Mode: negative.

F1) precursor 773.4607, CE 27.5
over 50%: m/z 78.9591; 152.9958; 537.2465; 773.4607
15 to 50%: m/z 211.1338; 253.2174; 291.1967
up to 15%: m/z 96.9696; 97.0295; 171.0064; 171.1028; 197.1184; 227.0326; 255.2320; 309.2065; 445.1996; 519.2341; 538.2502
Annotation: Assigned ions: 291.1967 C18H27O3-, 253.2174 C16H29O2-, 211.1338 C12H19O3-, 197.1184 C11H17O3-, 152.9958 C3H6O5P-, 78.9591 O3P-. Ion formula C40H70O12P-; adduct and structure open. Likely class: Glycerophospholipids.

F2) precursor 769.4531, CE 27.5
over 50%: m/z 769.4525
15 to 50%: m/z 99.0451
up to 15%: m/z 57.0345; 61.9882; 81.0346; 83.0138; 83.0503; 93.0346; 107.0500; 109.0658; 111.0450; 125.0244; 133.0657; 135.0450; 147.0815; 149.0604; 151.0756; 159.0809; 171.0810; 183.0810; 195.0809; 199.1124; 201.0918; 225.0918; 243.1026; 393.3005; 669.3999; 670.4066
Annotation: Low-mass fragments fit 125.0244 C6H5O3-, 109.0658 C7H9O-, 99.0451 C5H7O2-, 81.0346 C5H5O-, 57.0345 C3H5O-.

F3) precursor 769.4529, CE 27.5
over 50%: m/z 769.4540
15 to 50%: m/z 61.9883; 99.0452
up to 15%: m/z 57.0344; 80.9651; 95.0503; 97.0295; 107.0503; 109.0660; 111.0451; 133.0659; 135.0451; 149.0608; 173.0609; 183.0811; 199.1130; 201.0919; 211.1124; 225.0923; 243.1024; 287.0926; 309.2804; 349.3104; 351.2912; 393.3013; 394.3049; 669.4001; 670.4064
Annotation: Low-mass fragments fit 133.0659 C9H9O-, 111.0451 C6H7O2-, 99.0452 C5H7O2-, 97.0295 C5H5O2-, 57.0344 C3H5O-.

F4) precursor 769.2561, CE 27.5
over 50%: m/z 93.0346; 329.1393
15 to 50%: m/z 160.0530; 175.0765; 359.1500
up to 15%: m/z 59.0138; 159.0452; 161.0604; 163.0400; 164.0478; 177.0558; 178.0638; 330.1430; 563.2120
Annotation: Fragments: 359.1500 C20H23O6-, 175.0765 C11H11O2-, 161.0604 C10H9O2-, 159.0452 C10H7O2-, 93.0346 C6H5O-, 59.0138 C2H3O2-. C35H45O19-; most likely C35H46O19 as [M-H]-. No structure assigned.

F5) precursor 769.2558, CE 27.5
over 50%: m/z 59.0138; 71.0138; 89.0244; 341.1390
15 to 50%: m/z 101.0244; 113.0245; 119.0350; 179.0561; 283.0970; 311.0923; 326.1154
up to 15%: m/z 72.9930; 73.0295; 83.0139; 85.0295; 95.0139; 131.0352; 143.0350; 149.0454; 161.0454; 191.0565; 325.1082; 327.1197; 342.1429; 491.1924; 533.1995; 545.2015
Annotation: Peaks explained: 89.0244 C3H5O3-, 71.0138 C3H3O2-, 59.0138 C2H3O2-. Tentative composition C35H45O19-.

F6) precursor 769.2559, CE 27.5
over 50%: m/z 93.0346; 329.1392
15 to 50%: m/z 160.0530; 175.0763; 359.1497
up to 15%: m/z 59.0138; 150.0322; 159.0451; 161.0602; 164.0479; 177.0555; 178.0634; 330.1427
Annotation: Peaks explained: 175.0763 C11H11O2-, 93.0346 C6H5O-. C35H45O19-; most likely C35H46O19 as [M-H]-. No structure assigned.

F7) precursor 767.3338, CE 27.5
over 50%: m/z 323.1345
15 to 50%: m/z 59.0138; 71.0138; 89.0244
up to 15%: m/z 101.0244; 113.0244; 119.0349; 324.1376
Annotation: Low-mass fragments fit 113.0244 C5H5O3-, 101.0244 C4H5O3-, 89.0244 C3H5O3-, 71.0138 C3H3O2-, 59.0138 C2H3O2-. Often a marker: 89.0244 (lactate); isomers are possible.

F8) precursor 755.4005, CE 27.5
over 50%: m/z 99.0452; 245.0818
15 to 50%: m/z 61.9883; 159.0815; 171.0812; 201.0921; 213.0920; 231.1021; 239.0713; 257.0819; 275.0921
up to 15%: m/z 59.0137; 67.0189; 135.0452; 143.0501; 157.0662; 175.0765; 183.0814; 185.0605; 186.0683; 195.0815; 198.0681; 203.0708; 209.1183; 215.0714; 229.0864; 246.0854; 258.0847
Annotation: Low-mass fragments fit 99.0452 C5H7O2-, 67.0189 C4H3O-, 59.0137 C2H3O2-.

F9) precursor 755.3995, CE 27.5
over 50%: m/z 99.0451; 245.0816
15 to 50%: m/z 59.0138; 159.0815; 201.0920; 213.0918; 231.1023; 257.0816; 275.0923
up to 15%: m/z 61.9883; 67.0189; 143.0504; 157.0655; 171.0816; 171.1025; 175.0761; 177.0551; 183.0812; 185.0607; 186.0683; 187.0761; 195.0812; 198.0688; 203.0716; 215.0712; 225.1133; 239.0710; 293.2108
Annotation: Low-mass fragments fit 171.0816 C12H11O-, 99.0451 C5H7O2-, 67.0189 C4H3O-, 59.0138 C2H3O2-.

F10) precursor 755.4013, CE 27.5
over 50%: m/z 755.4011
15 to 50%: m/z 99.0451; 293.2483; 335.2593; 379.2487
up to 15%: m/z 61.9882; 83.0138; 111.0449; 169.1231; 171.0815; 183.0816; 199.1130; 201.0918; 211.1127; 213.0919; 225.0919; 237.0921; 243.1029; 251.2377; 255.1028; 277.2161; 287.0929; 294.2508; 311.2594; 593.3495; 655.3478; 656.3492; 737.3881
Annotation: Precursor loses C6H10O5 to 593.3495. Peaks explained: 335.2593 C21H35O3-, 311.2594 C19H35O3-, 99.0451 C5H7O2-. Tentative composition C42H59O12-.

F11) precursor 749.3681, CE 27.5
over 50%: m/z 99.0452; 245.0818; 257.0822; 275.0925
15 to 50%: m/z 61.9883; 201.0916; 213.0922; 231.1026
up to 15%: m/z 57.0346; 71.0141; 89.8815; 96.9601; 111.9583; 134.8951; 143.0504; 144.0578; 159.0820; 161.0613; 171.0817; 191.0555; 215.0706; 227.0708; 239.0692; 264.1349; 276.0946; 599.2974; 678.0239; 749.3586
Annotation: Low-mass fragments fit 171.0817 C12H11O-, 143.0504 C10H7O-, 99.0452 C5H7O2-, 71.0141 C3H3O2-, 57.0346 C3H5O-.

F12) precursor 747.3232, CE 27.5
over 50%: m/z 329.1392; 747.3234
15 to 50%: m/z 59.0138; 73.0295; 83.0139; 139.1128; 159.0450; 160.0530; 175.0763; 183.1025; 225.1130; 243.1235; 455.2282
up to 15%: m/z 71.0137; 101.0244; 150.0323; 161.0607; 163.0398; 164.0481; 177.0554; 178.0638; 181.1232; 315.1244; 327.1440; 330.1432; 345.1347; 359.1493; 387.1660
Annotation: Fragments: 225.1130 C12H17O4-, 183.1025 C10H15O3-, 175.0763 C11H11O2-, 59.0138 C2H3O2-. C38H51O15-; most likely C38H52O15 as [M-H]-. No structure assigned.

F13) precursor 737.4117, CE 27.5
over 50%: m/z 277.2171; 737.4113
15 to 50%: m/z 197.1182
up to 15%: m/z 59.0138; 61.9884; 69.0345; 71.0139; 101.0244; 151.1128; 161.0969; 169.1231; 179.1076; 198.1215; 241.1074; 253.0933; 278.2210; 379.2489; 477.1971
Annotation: C39H61O13-; most likely C39H62O13 as [M-H]-. No structure assigned.

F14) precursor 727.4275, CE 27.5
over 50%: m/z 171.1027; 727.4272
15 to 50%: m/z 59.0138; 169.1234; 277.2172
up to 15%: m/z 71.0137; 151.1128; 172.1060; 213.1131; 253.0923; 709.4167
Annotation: Peaks explained: 171.1027 C9H15O3-, 59.0138 C2H3O2-. C38H63O13-; most likely C38H64O13 as [M-H]-. No structure assigned.

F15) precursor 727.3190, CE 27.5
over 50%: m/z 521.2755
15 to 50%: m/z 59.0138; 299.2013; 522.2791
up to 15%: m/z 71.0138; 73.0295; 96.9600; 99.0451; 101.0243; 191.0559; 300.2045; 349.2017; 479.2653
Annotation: Fragment formulas: 521.2755 C28H41O9-, 479.2653 C26H39O8-, 73.0295 C3H5O2-, 59.0138 C2H3O2-. C35H51O16-; most likely C35H52O16 as [M-H]-. No structure assigned. Likely class: Prenol lipids.

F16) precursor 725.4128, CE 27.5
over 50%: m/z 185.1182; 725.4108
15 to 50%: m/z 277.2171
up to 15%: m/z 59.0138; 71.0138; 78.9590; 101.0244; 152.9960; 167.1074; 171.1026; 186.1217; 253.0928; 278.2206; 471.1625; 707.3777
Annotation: Low-mass fragments fit 71.0138 C3H3O2-, 59.0138 C2H3O2-.

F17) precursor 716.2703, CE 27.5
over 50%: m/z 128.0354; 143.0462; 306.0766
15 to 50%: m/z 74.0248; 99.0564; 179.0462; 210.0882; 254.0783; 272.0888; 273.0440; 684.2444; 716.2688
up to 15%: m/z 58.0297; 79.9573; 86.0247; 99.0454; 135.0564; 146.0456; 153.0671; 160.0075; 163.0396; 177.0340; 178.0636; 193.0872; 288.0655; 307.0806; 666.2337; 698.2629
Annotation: Precursor loses CH4O to 684.2444. Low-mass fragments fit 143.0462 C5H7N2O3-, 128.0354 C5H6NO3-, 99.0564 C4H7N2O-, 74.0248 C2H4NO2-, 58.0297 C2H4NO-. Often a marker: 74.0248 (glycinate); isomers are possible.

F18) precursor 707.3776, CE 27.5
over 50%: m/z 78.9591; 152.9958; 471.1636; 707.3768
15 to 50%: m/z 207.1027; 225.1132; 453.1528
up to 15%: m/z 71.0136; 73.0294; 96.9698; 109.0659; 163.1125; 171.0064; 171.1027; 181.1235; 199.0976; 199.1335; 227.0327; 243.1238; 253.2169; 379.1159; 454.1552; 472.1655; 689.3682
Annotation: Precursor loses H2O to 689.3682. Peaks explained: 225.1132 C12H17O4-, 207.1027 C12H15O3-, 152.9958 C3H6O5P-, 78.9591 O3P-. Tentative composition C34H60O13P-.

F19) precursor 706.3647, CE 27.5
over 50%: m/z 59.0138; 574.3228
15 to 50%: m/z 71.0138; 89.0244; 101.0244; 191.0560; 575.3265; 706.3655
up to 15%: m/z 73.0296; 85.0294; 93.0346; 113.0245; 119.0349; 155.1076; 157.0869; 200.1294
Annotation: Precursor loses C5H8O4 to 574.3228. Low-mass fragments fit 113.0245 C5H5O3-, 101.0244 C4H5O3-, 89.0244 C3H5O3-, 71.0138 C3H3O2-, 59.0138 C2H3O2-. Often a marker: 89.0244 (lactate); isomers are possible.

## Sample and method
Source given for the study: Helianthus annuus
Acquired on: Q Exactive
Title: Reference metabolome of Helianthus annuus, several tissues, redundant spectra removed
